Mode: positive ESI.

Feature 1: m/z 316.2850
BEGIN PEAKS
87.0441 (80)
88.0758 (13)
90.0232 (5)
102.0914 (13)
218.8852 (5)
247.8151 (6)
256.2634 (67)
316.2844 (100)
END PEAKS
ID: Tentatively 2-[dodecyl(2-hydroxyethyl)amino]ethyl acetate, CCCCCCCCCCCCN(CCO)CCOC(C)=O or a related isomer (C18H37NO3, [M+H]+). RT = 523 s.
Peak assignments: 87.0441 = C4H7O2+; 88.0758 = C4H10NO+; 102.0914 = C5H12NO+; 256.2634 = C16H34NO+; 316.2844 = precursor
Candidates for C18H37NO3 [M+H]+, with the chance of each: 0.35 2-[dodecyl(2-hydroxyethyl)amino]ethyl acetate, CCCCCCCCCCCCN(CCO)CCOC(C)=O; 0.65 none of these

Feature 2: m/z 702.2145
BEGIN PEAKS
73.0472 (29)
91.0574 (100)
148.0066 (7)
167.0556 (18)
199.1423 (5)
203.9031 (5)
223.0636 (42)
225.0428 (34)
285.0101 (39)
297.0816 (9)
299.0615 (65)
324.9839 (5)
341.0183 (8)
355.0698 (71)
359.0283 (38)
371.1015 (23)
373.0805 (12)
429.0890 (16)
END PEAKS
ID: Reads as siloxane background ion. RT = 443 s

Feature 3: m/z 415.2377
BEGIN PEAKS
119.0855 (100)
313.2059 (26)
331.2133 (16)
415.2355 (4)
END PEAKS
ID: Formula candidates: C19H35N4O4S+ (score 0.13, explains 87%). RT = 381 s

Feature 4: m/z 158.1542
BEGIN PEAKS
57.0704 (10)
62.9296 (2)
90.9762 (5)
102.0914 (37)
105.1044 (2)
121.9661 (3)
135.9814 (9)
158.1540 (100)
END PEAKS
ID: C9H20NO+; most likely C9H19NO as [M+H]+. No structure assigned. This scan alone may not settle the call. RT = 441 s.
Peak assignments: 57.0704 = C4H9+; 102.0914 = C5H12NO+; 158.1540 = precursor
Candidates for C9H19NO [M+H]+, with the chance of each: 0.35 N,N-dibutylformamide, CCCCN(C=O)CCCC; 0.07 N-tert-butyl-2,2-dimethylpropanamide, CC(C)(C)NC(=O)C(C)(C)C; 0.03 N-butyl-N-(2-methylpropyl)formamide, CCCCN(C=O)CC(C)C; 0.55 none of these

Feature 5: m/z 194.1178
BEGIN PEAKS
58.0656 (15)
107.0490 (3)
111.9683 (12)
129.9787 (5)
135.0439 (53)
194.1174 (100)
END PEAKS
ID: [M]+ of C11H16NO2; best candidate, uncertain: (4-carboxyphenyl)methyl-trimethylazanium, C[N+](C)(C)Cc1ccc(C(=O)O)cc1. RT = 391 s.
Peak assignments: 58.0656 = C3H8N+; 107.0490 = C7H7O+; 135.0439 = C8H7O2+; 194.1174 = precursor
Candidates for C11H16NO2 [M]+, with the chance of each: 0.58 (4-carboxyphenyl)methyl-trimethylazanium, C[N+](C)(C)Cc1ccc(C(=O)O)cc1; 0.06 (3-carboxyphenyl)methyl-trimethylazanium, C[N+](C)(C)Cc1cccc(C(=O)O)c1; 0.36 none of these

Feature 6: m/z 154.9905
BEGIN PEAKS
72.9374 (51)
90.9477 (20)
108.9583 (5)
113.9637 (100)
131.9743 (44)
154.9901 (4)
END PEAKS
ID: Reads as inorganic or metal-containing ion. RT = 408 s

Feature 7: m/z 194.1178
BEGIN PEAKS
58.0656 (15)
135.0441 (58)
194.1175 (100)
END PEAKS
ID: [M]+ of C11H16NO2; best candidate, uncertain: (4-carboxyphenyl)methyl-trimethylazanium, C[N+](C)(C)Cc1ccc(C(=O)O)cc1. RT = 442 s.
Peak assignments: 58.0656 = C3H8N+; 135.0441 = C8H7O2+; 194.1175 = precursor
Candidates for C11H16NO2 [M]+, with the chance of each: 0.58 (4-carboxyphenyl)methyl-trimethylazanium, C[N+](C)(C)Cc1ccc(C(=O)O)cc1; 0.06 (3-carboxyphenyl)methyl-trimethylazanium, C[N+](C)(C)Cc1cccc(C(=O)O)c1; 0.36 none of these

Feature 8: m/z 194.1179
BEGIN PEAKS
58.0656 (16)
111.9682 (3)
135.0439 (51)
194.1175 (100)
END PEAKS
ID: [M]+ of C11H16NO2; best candidate, uncertain: (4-carboxyphenyl)methyl-trimethylazanium, C[N+](C)(C)Cc1ccc(C(=O)O)cc1. RT = 421 s.
Peak assignments: 58.0656 = C3H8N+; 135.0439 = C8H7O2+; 194.1175 = precursor
Candidates for C11H16NO2 [M]+, with the chance of each: 0.58 (4-carboxyphenyl)methyl-trimethylazanium, C[N+](C)(C)Cc1ccc(C(=O)O)cc1; 0.06 (3-carboxyphenyl)methyl-trimethylazanium, C[N+](C)(C)Cc1cccc(C(=O)O)c1; 0.36 none of these

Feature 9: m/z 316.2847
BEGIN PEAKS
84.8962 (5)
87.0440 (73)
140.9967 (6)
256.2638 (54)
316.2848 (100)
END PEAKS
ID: C18H38NO3+; most likely C18H37NO3 as [M+H]+. No structure assigned. RT = 554 s.
Peak assignments: 87.0440 = C4H7O2+; 256.2638 = C16H34NO+; 316.2848 = precursor

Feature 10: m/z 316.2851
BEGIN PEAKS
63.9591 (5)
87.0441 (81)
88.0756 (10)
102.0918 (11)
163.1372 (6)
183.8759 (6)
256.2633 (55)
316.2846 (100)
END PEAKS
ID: C18H38NO3+; most likely C18H37NO3 as [M+H]+. No structure assigned. RT = 372 s.
Peak assignments: 87.0441 = C4H7O2+; 88.0756 = C4H10NO+; 102.0918 = C5H12NO+; 256.2633 = C16H34NO+; 316.2846 = precursor
Candidates for C18H37NO3 [M+H]+, with the chance of each: 0.51 2-[dodecyl(2-hydroxyethyl)amino]ethyl acetate, CCCCCCCCCCCCN(CCO)CCOC(C)=O; 0.49 none of these

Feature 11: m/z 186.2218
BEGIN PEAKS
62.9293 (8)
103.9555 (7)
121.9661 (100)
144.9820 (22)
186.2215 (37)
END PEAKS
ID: Ion formula probably C12H28N+. Some main peaks are unassigned, so the spectrum may be mixed. RT = 535 s

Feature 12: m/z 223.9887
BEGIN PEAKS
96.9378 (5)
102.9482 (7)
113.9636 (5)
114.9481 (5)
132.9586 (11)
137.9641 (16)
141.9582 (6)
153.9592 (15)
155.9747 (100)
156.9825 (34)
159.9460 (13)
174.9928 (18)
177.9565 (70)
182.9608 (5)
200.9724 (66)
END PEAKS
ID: Reads as inorganic or metal-containing ion. RT = 412 s

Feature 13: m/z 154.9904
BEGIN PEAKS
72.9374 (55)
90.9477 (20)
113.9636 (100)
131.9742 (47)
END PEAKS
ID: Reads as inorganic or metal-containing ion. RT = 387 s

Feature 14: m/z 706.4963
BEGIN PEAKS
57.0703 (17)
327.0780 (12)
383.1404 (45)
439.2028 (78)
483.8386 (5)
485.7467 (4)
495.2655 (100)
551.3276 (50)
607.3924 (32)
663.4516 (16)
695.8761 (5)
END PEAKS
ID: Formula candidates: C44H69NO4P+ (score 0.15, explains 80%). RT = 498 s

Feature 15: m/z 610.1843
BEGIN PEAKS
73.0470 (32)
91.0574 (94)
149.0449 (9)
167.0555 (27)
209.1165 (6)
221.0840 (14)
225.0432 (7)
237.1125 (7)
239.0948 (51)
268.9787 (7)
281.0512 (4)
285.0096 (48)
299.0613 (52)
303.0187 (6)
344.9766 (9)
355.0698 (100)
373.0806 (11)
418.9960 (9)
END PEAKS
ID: Reads as siloxane background ion. RT = 492 s

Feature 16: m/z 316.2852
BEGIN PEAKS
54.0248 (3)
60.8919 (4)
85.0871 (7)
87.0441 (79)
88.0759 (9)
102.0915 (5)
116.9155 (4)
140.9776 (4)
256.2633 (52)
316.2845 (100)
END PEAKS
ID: C18H38NO3+; most likely C18H37NO3 as [M+H]+. No structure assigned. RT = 413 s.
Peak assignments: 87.0441 = C4H7O2+; 88.0759 = C4H10NO+; 102.0915 = C5H12NO+; 256.2633 = C16H34NO+; 316.2845 = precursor
Candidates for C18H37NO3 [M+H]+, with the chance of each: 0.51 2-[dodecyl(2-hydroxyethyl)amino]ethyl acetate, CCCCCCCCCCCCN(CCO)CCOC(C)=O; 0.49 none of these

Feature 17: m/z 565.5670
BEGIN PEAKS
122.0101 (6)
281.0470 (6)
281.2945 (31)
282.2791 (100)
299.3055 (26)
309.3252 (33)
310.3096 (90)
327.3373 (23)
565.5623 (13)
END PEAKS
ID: [M+H]+ of C36H72N2O2; probably N-[2-(hexadecanoylamino)ethyl]octadecanamide, CCCCCCCCCCCCCCCCCC(=O)NCCNC(=O)CCCCCCCCCCCCCCC or a near isomer. Likely class: Fatty Acyls. RT = 488 s.
Peak assignments: 281.2945 = C18H37N2+; 282.2791 = C18H36NO+; 299.3055 = C18H39N2O+; 309.3252 = C20H41N2+; 310.3096 = C20H40NO+; 327.3373 = C20H43N2O+; 565.5623 = precursor
Candidates for C36H72N2O2 [M+H]+, with the chance of each: 0.73 N-[2-(hexadecanoylamino)ethyl]octadecanamide, CCCCCCCCCCCCCCCCCC(=O)NCCNC(=O)CCCCCCCCCCCCCCC; 0.27 none of these

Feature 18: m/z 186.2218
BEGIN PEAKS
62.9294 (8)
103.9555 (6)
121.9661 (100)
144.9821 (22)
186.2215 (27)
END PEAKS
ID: Ion formula probably C12H28N+. Some main peaks are unassigned, so the spectrum may be mixed. RT = 515 s

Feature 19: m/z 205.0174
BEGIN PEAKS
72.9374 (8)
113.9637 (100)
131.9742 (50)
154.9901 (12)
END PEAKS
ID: Reads as inorganic or metal-containing ion. RT = 396 s

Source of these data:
Acquired on: Q Exactive
Preparation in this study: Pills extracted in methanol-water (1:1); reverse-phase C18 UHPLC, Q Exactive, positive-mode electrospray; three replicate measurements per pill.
This injection: method: C18 reverse phase, positive ESI, Q Exactive; drug class: macrolide; material: drug tablet or capsule; extract: methanol-water (1:1)
Dataset: Dark Web Drugs - Positive and Negative Mode ESI - Untargeted Metabolomics
